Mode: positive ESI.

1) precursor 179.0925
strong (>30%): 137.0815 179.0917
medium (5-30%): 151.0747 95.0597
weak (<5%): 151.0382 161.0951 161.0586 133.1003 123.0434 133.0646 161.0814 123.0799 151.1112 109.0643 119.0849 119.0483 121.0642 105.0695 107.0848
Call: Best ion formula, uncertain: C8H11N4O+. (p = 0.82). Retention 0.5 min.
Annotated peaks: 95.0597 = C5H7N2+ (loss of C3H4N2O); 137.0815 = C6H9N4+ (loss of C2H2O); 179.0917 = precursor

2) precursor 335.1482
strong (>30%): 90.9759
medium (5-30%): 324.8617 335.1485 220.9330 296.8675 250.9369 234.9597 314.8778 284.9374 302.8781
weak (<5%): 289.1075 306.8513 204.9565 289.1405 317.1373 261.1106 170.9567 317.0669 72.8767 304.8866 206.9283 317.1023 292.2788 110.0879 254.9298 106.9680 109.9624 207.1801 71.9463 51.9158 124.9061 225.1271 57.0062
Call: Best ion formula, uncertain: C18H23O6+. The call may need more than this one scan. Much of the strong signal is not assigned to this ion. Retention 0.6 min.

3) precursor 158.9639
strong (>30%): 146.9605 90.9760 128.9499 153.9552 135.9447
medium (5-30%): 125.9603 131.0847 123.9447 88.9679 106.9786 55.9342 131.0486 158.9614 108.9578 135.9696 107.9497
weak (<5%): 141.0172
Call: Likely inorganic or metal-containing ion. (p = 0.80). Retention 0.6 min.

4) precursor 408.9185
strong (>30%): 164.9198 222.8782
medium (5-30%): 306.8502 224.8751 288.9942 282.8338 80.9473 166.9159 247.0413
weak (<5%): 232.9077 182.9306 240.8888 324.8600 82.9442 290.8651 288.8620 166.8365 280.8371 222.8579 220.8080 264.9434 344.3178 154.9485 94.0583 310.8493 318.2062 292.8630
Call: Likely inorganic or metal-containing ion. (p = 0.80). Retention 0.6 min.

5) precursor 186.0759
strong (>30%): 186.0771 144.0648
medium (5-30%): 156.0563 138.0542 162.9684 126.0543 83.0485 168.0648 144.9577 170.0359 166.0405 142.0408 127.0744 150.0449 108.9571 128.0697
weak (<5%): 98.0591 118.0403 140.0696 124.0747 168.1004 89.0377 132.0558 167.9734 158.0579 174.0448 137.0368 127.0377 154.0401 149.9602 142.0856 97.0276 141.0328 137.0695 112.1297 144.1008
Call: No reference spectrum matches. No confident formula. Losses from the precursor: H2O to 168.0648, C2H2O to 144.0648, CH2O2 to 140.0696, C2H4O2 to 126.0543. Low-mass fragments fit 168.0648 C8H10NO3+, 144.0648 C6H10NO3+, 142.0856 C7H12NO2+, 140.0696 C7H10NO2+, 138.0542 C7H8NO2+, 128.0697 C6H10NO2+, 127.0744 C7H11O2+, 126.0543 C6H8NO2+, 97.0276 C5H5O2+, 83.0485 C5H7O+. Retention 0.8 min.

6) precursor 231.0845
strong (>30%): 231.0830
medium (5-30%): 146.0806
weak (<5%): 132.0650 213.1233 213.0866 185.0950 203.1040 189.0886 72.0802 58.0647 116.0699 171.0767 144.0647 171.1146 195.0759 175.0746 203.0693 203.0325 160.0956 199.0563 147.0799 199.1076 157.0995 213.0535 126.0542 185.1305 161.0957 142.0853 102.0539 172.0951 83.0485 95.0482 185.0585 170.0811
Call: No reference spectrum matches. No confident formula. Low-mass fragments fit 126.0542 C6H8NO2+, 102.0539 C4H8NO2+, 83.0485 C5H7O+, 72.0802 C4H10N+, 58.0647 C3H8N+. Retention 0.9 min.

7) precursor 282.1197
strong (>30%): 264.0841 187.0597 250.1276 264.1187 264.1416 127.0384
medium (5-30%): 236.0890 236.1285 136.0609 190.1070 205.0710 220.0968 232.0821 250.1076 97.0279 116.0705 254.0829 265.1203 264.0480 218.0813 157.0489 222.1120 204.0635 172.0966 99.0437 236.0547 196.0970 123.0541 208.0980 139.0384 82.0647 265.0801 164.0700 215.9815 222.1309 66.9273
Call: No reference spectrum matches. No confident formula. Losses from the precursor: C6H10O4 to 136.0609. Low-mass fragments fit 172.0966 C8H14NO3+, 136.0609 C5H6N5+, 116.0705 C5H10NO2+, 99.0437 C5H7O2+, 97.0279 C5H5O2+, 82.0647 C5H8N+. Possible markers: 136.0609 (protonated adenine). Retention 1.0 min.

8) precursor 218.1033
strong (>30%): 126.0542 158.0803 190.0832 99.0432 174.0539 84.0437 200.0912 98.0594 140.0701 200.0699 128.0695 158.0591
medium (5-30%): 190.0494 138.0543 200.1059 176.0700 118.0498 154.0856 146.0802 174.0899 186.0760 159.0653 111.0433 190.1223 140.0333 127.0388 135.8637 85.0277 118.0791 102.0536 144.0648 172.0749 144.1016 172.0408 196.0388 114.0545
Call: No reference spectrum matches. No confident formula. Losses from the precursor: H2O to 200.0912, CH4O to 186.0760, C2H2O3 to 144.1016, C3H9NO2 to 127.0388. Low-mass fragments fit 158.0803 C7H12NO3+, 154.0856 C8H12NO2+, 144.1016 C7H14NO2+, 144.0648 C6H10NO3+, 140.0701 C7H10NO2+, 127.0388 C6H7O3+, 126.0542 C6H8NO2+, 118.0498 C4H8NO3+, 114.0545 C5H8NO2+, 111.0433 C6H7O2+, 99.0432 C5H7O2+, 98.0594 C5H8NO+, 85.0277 C4H5O2+, 84.0437 C4H6NO+. Possible markers: 84.0437 (glutamate or glutamine fragment). Retention 1.2 min.

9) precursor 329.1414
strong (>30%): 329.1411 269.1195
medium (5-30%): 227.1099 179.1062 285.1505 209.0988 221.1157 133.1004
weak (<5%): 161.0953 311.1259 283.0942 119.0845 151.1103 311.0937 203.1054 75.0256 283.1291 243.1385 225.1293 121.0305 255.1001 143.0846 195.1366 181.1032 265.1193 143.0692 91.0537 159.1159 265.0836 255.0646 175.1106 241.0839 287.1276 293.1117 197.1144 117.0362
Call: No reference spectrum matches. Tentative formulas, best first: C16H25O5S+ (score 0.32, explains 67%). Losses from the precursor: CO2 to 285.1505, C2H4O2 to 269.1195. Low-mass fragments fit 143.0846 C11H11+, 133.1004 C10H13+, 119.0845 C9H11+. Retention 1.2 min.

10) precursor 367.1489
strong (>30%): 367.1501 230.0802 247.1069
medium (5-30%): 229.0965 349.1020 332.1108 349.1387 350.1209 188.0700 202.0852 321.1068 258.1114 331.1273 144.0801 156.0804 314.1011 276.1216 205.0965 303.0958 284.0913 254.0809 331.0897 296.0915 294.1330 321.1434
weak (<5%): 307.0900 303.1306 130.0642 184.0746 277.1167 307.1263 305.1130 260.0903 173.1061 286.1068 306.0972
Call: [M+H]+ of C17H22N2O7; best candidate, uncertain: Tryptophan 2-C-mannoside, NC(Cc1c(C2OC(CO)C(O)C(O)C2O)[nH]c2ccccc12)C(=O)O. (p = 0.60). Retention 1.4 min.
Annotated peaks: 130.0642 = C9H8N+; 144.0801 = C10H10N+; 156.0804 = C11H10N+; 173.1061 = C11H13N2+ (loss of C6H10O7); 184.0746 = C12H10NO+ (loss of C5H13NO6); 188.0700 = C11H10NO2+ (loss of C6H13NO5); 202.0852 = C12H12NO2+ (loss of C5H11NO5); 205.0965 = C11H13N2O2+ (loss of C6H10O5); 229.0965 = C13H13N2O2+ (loss of C4H10O5); 230.0802 = C13H12NO3+ (loss of C4H11NO4); 247.1069 = C13H15N2O3+ (loss of C4H8O4); 254.0809 = C15H12NO3+ (loss of C2H11NO4); 258.1114 = C15H16NO3+ (loss of C2H7NO4); 260.0903 = C14H14NO4+ (loss of C3H9NO3); 276.1216 = C15H18NO4+ (loss of C2H5NO3); 277.1167 = C14H17N2O4+ (loss of C3H6O3); 284.0913 = C16H14NO4+ (loss of CH9NO3); 286.1068 = C16H16NO4+ (loss of CH7NO3); 294.1330 = C15H20NO5+ (loss of C2H3NO2); 303.0958 = C15H15N2O5+ (loss of C2H8O2); 307.0900 = C14H15N2O6+ (loss of C3H8O); 307.1263 = C15H19N2O5+ (loss of C2H4O2); 314.1011 = C17H16NO5+ (loss of 2 H2O + NH3); 321.1068 = C15H17N2O6+ (loss of C2H6O); 321.1434 = C16H21N2O5+ (loss of CH2O2); 331.1273 = C17H19N2O5+ (loss of 2 H2O); 332.1108 = C17H18NO6+ (loss of H2O + NH3); 349.1387 = C17H21N2O6+ (loss of H2O); 350.1209 = C17H20NO7+ (loss of NH3); 367.1501 = precursor
Ranked candidates for C17H22N2O7 [M+H]+: Tryptophan 2-C-mannoside, NC(Cc1c(C2OC(CO)C(O)C(O)C2O)[nH]c2ccccc12)C(=O)O, p=60%; O=C(O)C1Cc2c([nH]c3ccccc23)C(C(O)C(O)C(O)C(O)CO)N1, p=10%; 1-beta-D-Glucopyranosyl-L-tryptophan, NC(Cc1cn(C2OC(CO)C(O)C(O)C2O)c2ccccc12)C(=O)O, p=6%; other, p=24%

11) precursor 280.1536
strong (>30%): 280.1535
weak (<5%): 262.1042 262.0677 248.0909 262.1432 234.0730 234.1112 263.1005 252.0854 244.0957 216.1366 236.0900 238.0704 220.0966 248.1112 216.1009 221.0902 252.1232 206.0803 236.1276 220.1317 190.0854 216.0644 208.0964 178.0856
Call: Best ion formula, uncertain: C15H22NO4+. Another ion of the same compound would help confirm this. Retention 1.5 min.

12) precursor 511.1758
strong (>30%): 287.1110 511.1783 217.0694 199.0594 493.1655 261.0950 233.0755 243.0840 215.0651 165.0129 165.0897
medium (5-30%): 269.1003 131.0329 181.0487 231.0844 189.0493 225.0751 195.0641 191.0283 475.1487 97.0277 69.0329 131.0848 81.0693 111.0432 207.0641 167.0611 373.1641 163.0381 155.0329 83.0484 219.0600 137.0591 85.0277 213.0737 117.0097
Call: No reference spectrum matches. No confident formula. Low-mass fragments fit 131.0848 C10H11+, 111.0432 C6H7O2+, 97.0277 C5H5O2+, 85.0277 C4H5O2+, 83.0484 C5H7O+, 81.0693 C6H9+, 69.0329 C4H5O+. Retention 1.5 min.

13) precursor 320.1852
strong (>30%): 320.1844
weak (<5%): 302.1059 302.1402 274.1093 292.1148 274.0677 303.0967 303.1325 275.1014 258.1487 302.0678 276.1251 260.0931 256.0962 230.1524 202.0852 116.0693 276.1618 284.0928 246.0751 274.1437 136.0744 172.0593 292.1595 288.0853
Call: Best ion formula, uncertain: C18H26NO4+. The call may need more than this one scan. Retention 1.7 min.

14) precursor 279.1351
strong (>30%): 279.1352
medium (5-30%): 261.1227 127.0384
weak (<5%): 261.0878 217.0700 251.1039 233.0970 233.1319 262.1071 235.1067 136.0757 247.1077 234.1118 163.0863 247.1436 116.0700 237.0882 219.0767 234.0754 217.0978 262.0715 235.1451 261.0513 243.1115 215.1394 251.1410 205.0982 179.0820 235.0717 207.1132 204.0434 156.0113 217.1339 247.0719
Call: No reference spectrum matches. No confident formula. Losses from the precursor: NH3 to 262.1071, H2O to 261.1227, C2H4 to 251.1039, CH4O to 247.1077. Low-mass fragments fit 127.0384 C6H7O3+, 116.0700 C5H10NO2+. Retention 1.8 min.

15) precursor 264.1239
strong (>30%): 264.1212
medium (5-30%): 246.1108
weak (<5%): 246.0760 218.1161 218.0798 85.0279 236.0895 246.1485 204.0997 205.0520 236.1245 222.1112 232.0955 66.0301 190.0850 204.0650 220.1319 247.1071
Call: Ion C14H18NO4+, likely [M+H]+ of C14H17NO4; structure open. (p = 0.71). Retention 1.9 min.
Annotated peaks: 85.0279 = C4H5O2+ (loss of C10H13NO2); 190.0850 = C11H12NO2+ (loss of C3H6O2); 204.0650 = C11H10NO3+ (loss of C3H8O); 218.0798 = C12H12NO3+ (loss of C2H6O); 218.1161 = C13H16NO2+ (loss of CH2O2); 220.1319 = C13H18NO2+ (loss of CO2); 222.1112 = C12H16NO3+ (loss of C2H2O); 232.0955 = C13H14NO3+ (loss of CH4O); 246.1108 = C14H16NO3+ (loss of H2O); 264.1212 = precursor

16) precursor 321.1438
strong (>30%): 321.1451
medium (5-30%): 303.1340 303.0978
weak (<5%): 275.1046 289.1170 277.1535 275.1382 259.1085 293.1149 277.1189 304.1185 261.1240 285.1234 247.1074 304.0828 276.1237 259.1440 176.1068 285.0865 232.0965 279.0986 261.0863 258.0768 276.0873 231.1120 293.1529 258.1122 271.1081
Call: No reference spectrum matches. No confident formula. Losses from the precursor: CH4O to 289.1170, CO2 to 277.1535, CH2O2 to 275.1382. Retention 2.1 min.

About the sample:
Source given for the study: environmental samples
MS platform: LTQ Orbitrap Elite
Preparation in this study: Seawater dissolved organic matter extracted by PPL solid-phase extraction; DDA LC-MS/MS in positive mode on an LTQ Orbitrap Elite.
Extract: PPL solid-phase extraction
Method: positive mode DDA LC-MS/MS, LTQ Orbitrap Elite
Material: seawater dissolved organic matter
Setting: coastal pier, diel sampling
Title: Scripps Diel Pier Study 2022 DOM Positive Mode
